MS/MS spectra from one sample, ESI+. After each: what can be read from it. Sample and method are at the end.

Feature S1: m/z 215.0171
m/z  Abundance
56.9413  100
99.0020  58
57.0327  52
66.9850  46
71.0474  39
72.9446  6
Best ion formula, uncertain: C6H8NaO7+. A better scan would help confirm this. Some main peaks are unassigned, so the spectrum may be mixed. It comes off at 1.3 min.

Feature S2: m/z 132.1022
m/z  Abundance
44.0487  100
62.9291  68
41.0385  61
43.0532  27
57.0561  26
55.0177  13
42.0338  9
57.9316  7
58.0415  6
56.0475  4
Tentatively Leucine, CC(C)CC(N)C(=O)O or a related isomer (C6H13NO2, [M+H]+). (p = 0.56). It comes off at 1.4 min.
Ranked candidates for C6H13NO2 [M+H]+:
Leucine, CC(C)CC(N)C(=O)O 56%
Norleucine, CCCCC(N)C(=O)O 3%
something else 41%
Assigned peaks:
41.0385 C3H5+
42.0338 C2H4N+
43.0532 C3H7+
44.0487 C2H6N+
55.0177 C3H3O+

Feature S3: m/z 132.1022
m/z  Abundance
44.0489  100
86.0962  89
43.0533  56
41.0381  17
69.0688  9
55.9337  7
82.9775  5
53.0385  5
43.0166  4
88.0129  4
Tentatively Isoleucine, CCC(C)C(N)C(=O)O or a related isomer (C6H13NO2, [M+H]+). Class: Carboxylic acids and derivatives. (p = 0.65). It comes off at 1.3 min.
Ranked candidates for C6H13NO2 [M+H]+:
Isoleucine, CCC(C)C(N)C(=O)O 65%
Leucine, CC(C)CC(N)C(=O)O 16%
something else 19%
Assigned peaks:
41.0381 C3H5+
43.0533 C3H7+
44.0489 C2H6N+
53.0385 C4H5+
69.0688 C5H9+
86.0962 C5H12N+

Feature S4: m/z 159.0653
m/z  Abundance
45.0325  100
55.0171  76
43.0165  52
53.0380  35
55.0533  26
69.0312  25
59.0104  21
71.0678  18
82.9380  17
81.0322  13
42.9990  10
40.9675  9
Ion C7H11O4+, likely [M+H]+ of C7H10O4; structure open. (p = 0.82). It comes off at 1.3 min.
Assigned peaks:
45.0325 C2H5O+
53.0380 C4H5+
55.0171 C3H3O+
55.0533 C4H7+
81.0322 C5H5O+

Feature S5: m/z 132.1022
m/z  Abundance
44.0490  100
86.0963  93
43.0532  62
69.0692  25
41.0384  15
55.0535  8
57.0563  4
Tentatively Isoleucine, CCC(C)C(N)C(=O)O or a related isomer (C6H13NO2, [M+H]+). (p = 0.66). It comes off at 1.3 min.
Ranked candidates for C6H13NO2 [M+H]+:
Isoleucine, CCC(C)C(N)C(=O)O 66%
Leucine, CC(C)CC(N)C(=O)O 16%
something else 18%
Assigned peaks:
41.0384 C3H5+
43.0532 C3H7+
44.0490 C2H6N+
55.0535 C4H7+
69.0692 C5H9+
86.0963 C5H12N+

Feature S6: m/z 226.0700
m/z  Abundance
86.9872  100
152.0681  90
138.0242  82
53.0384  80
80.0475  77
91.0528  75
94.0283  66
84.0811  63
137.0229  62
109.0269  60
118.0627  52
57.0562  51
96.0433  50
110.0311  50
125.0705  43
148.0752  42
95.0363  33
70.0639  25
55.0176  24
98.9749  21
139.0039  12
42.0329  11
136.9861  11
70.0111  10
Best ion formula, uncertain: C10H12NO5+. A better scan would help confirm this. It comes off at 1.3 min.

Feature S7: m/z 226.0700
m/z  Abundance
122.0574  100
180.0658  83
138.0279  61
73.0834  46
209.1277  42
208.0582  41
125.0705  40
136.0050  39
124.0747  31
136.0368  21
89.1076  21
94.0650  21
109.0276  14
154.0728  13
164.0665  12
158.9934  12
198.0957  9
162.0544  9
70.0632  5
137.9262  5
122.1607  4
Best ion formula, uncertain: C10H12NO5+. A better scan would help confirm this. It comes off at 1.3 min.

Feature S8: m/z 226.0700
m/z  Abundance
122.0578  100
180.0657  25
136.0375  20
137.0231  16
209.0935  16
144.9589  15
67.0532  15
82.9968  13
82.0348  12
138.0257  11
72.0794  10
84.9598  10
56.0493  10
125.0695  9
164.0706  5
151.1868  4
Best ion formula, uncertain: C10H12NO5+. A better scan would help confirm this. It comes off at 1.3 min.

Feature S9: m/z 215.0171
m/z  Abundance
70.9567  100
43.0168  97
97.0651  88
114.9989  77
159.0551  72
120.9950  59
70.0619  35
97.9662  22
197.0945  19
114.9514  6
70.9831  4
Ion formula C6H8NaO7+; adduct and structure open. A better scan would help confirm this. Some main peaks are unassigned, so the spectrum may be mixed. It comes off at 1.3 min.

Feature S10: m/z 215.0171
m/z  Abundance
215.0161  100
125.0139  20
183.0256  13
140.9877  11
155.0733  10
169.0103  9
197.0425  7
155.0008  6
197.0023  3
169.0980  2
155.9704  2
Best ion formula, uncertain: C6H8NaO7+. It comes off at 1.3 min.

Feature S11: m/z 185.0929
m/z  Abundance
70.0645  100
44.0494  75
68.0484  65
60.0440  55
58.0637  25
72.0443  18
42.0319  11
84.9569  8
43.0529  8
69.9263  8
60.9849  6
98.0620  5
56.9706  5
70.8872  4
Ion C8H13N2O3+, likely [M+H]+ of C8H12N2O3; structure open. (p = 0.89). It comes off at 1.3 min.
Ranked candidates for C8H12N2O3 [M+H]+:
O=C1NC(CO)C(=O)N2CCCC12 8%
S,R,R-cyclo(Ala, OHPro), CC1N=C(O)C2CC(O)CN2C1=O 7%
CN1C(=O)C2CCCN2C(=O)C1O (in silico) 4%
something else 81%
Assigned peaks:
44.0494 C2H6N+
60.0440 C2H6NO+
68.0484 C4H6N+
70.0645 C4H8N+
72.0443 C3H6NO+

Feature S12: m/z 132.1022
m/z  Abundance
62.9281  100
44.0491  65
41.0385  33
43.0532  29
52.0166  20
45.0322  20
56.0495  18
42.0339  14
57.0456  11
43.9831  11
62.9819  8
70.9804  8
Ion formula C6H14NO2+; adduct and structure open. A better scan would help confirm this. It comes off at 1.3 min.

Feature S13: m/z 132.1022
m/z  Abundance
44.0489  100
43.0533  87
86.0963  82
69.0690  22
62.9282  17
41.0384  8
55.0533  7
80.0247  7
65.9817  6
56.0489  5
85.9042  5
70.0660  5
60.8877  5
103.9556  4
Tentatively Isoleucine, CCC(C)C(N)C(=O)O or a related isomer (C6H13NO2, [M+H]+). Class: Carboxylic acids and derivatives. (p = 0.65). It comes off at 1.4 min.
Ranked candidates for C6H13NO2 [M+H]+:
Isoleucine, CCC(C)C(N)C(=O)O 65%
Leucine, CC(C)CC(N)C(=O)O 16%
something else 19%
Assigned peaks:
41.0384 C3H5+
43.0533 C3H7+
44.0489 C2H6N+
55.0533 C4H7+
56.0489 C3H6N+
69.0690 C5H9+
86.0963 C5H12N+

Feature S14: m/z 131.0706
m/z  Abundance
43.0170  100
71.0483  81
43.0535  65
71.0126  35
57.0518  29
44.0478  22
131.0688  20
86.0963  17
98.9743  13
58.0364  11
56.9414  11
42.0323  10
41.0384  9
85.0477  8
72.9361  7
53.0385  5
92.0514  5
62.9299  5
Precursor loses C2H4O2 to 71.0483. By mass alone: 71.0126 C3H3O2+, 53.0385 C4H5+, 43.0535 C3H7+, 43.0170 C2H3O+, 41.0384 C3H5+. It comes off at 1.3 min.

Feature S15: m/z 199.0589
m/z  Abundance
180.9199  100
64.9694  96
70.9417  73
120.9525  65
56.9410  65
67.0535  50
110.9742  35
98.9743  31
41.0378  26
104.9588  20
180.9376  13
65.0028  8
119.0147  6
By mass alone: 67.0535 C5H7+, 41.0378 C3H5+. It comes off at 1.3 min.

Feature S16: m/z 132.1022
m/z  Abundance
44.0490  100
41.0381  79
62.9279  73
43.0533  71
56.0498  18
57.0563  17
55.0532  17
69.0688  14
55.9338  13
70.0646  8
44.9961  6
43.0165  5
Tentatively Leucine, CC(C)CC(N)C(=O)O or a related isomer (C6H13NO2, [M+H]+). Class: Carboxylic acids and derivatives. (p = 0.56). It comes off at 1.4 min.
Ranked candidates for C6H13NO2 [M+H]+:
Leucine, CC(C)CC(N)C(=O)O 56%
Norleucine, CCCCC(N)C(=O)O 3%
something else 41%
Assigned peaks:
41.0381 C3H5+
43.0533 C3H7+
44.0490 C2H6N+
44.9961 CHO2+
55.0532 C4H7+
56.0498 C3H6N+
69.0688 C5H9+
70.0646 C4H8N+

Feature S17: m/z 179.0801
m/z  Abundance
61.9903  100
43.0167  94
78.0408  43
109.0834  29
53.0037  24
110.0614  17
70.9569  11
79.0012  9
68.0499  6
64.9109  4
Ion formula C7H12N2NaO2+; adduct and structure open. Another ion of the same compound would help confirm this. Some main peaks are unassigned, so the spectrum may be mixed. It comes off at 1.4 min.

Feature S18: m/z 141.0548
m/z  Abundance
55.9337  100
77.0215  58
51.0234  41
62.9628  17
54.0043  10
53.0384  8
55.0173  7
Best ion formula, uncertain: C7H9O3+. Some main peaks are unassigned, so the spectrum may be mixed. It comes off at 1.3 min.

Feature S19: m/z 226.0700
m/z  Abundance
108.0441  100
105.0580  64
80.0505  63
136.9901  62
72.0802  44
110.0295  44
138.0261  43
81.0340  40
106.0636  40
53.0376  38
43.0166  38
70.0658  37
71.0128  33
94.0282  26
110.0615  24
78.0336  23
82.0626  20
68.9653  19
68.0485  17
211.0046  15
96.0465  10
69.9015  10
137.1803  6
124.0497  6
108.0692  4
Best ion formula, uncertain: C10H12NO5+. A better scan would help confirm this. It comes off at 1.3 min.

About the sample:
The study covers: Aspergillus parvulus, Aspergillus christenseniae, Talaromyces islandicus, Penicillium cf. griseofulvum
Mass spectrometer: 6545 Q-TOF LC/MS
Project: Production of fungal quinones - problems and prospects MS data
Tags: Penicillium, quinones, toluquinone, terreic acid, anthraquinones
